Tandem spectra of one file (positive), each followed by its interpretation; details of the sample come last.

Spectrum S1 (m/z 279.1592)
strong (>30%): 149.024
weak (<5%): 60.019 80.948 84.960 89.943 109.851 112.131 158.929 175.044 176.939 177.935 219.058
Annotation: Ion C16H23O4+, likely [M+H]+ of C16H22O4; structure open. Class: Benzene and substituted derivatives. RT 8.3 min.
Chance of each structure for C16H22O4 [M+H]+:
  Dibutyl phthalate, CCCCOC(=O)c1ccccc1C(=O)OCCCC (0.30)
  Diisobutyl phthalate, CC(C)COC(=O)c1ccccc1C(=O)OCC(C)C (0.08)
  none of these (0.62)
Peak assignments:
  m/z 149.024 C8H5O3+

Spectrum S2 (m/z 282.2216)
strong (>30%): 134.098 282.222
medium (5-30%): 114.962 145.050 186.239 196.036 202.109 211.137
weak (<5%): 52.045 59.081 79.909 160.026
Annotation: Composition C20H28N+; not identified further. This scan alone may not settle the call. RT 8.2 min.

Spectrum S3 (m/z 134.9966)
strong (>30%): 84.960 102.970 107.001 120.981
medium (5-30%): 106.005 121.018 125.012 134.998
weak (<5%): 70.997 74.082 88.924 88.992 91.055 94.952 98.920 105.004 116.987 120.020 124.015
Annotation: Reads as calcium adduct ion (CaC2H7O4+). RT 7.9 min.

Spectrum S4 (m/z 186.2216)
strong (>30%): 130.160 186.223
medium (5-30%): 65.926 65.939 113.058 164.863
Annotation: Composition C12H28N+; not identified further. RT 7.7 min.

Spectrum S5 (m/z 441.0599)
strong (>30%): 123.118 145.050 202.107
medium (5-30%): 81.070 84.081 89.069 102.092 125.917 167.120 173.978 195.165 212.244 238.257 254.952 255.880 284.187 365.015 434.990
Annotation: Small ions: 145.050 C6H9O4+, 84.081 C5H10N+, 81.070 C6H9+. Commonly read as 84.081 (lysine or pipecolate immonium), though other structures fit. No confident formula. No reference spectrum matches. RT 8.2 min.

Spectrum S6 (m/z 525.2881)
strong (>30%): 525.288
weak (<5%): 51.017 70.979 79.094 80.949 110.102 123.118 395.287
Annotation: Composition C22H46NaO12+; not identified further. This ion alone may not settle the call. RT 7.8 min.

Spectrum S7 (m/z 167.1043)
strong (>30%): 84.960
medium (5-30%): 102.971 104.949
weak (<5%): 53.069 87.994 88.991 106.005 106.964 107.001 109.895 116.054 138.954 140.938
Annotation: Reads as inorganic or metal-containing ion. This scan alone may not settle the call. RT 8.1 min.

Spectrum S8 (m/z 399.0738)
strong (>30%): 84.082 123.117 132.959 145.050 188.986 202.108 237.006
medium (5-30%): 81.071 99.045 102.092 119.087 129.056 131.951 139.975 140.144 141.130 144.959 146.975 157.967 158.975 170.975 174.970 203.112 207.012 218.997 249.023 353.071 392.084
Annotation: Small ions: 145.050 C6H9O4+, 140.144 C9H18N+, 123.117 C9H15+, 102.092 C5H12NO+, 99.045 C5H7O2+. No confident formula. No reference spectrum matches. RT 8.2 min.

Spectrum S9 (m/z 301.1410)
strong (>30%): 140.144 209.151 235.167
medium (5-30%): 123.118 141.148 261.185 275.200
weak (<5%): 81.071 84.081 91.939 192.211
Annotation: Composition C16H22NaO4+; not identified further. This ion alone may not settle the call. Much of the strong signal is not assigned to this ion. RT 8.5 min.

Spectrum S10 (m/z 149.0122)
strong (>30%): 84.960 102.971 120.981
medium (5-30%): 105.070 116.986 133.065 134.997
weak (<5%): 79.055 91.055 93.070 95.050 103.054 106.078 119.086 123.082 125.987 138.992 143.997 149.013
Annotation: Reads as inorganic or metal-containing ion. RT 8.1 min.

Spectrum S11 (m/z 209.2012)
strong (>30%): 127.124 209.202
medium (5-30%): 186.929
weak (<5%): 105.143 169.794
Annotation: Ion C13H25N2+, likely [M+H]+ of C13H24N2; structure open. RT 8.0 min.
Peak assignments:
  m/z 209.202 C13H25N2+ (precursor)
  m/z 127.124 C7H15N2+ loss of C6H10

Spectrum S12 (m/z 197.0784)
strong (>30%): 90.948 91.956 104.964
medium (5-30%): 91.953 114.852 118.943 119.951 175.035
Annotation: Reads as inorganic or metal-containing ion. This scan alone may not settle the call. RT 8.4 min.

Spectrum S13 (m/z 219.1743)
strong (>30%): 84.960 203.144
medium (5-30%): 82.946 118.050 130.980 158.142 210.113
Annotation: Ion formula probably C15H23O+. Much of the strong signal is not assigned to this ion. RT 8.2 min.

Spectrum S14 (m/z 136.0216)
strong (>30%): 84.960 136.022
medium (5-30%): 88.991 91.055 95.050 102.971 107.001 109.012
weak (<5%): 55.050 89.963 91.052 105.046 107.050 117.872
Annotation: Ion formula probably C7H6NS+. The call may need more than this one scan. RT 8.4 min.

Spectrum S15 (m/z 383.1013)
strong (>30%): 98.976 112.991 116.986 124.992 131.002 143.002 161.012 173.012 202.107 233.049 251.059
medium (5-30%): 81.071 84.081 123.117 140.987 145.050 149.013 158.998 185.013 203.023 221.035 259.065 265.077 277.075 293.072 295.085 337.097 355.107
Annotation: Reads as calcium adduct ion (CaC16H23O8+). RT 8.2 min.

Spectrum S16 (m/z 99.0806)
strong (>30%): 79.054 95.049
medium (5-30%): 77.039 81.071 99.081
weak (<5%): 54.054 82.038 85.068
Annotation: Ion C6H11O+, likely [M+H]+ of C6H10O; structure open. RT 7.9 min.

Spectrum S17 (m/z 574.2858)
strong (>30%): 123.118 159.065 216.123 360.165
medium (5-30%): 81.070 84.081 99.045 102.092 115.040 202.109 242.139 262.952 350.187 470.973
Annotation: Ion formula probably C27H44NO12+. RT 7.8 min.
Peak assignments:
  m/z 360.165 C16H26NO8+
  m/z 242.139 C12H20NO4+
  m/z 216.123 C10H18NO4+
  m/z 159.065 C7H11O4+
  m/z 123.118 C9H15+
  m/z 115.040 C5H7O3+
  m/z 102.092 C5H12NO+
  m/z 99.045 C5H7O2+
  m/z 84.081 C5H10N+
  m/z 81.070 C6H9+

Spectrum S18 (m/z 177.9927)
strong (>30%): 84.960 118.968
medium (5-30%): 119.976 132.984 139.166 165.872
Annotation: Reads as inorganic or metal-containing ion. RT 8.4 min.

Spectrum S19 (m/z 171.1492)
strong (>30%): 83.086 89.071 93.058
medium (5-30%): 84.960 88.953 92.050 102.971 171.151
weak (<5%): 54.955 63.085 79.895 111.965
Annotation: Ion C9H19N2O+, likely [M+H]+ of C9H18N2O; structure open. RT 8.4 min.
Chance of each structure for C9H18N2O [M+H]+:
  2-amino-N-cyclohexylpropanamide, CC(N)C(=O)NC1CCCCC1 (0.08)
  2-(methylamino)-N-(1-methylcyclopentyl)acetamide, CNCC(=O)NC1(C)CCCC1 (0.04)
  1-Cyclohexyl-3-ethylurea, CCNC(=O)NC1CCCCC1 (0.04)
  none of these (0.84)
Peak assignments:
  m/z 171.151 C9H19N2O+ (precursor)
  m/z 93.058 C6H7N+•
  m/z 92.050 C6H6N+ loss of C3H13NO
  m/z 89.071 C3H9N2O+ loss of C6H10
  m/z 83.086 C6H11+ loss of C3H8N2O

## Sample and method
MS platform: Thermo Fusion
Run type: standard
Material: metabolite standards
Data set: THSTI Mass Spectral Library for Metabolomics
Keywords: metabolomics, standards
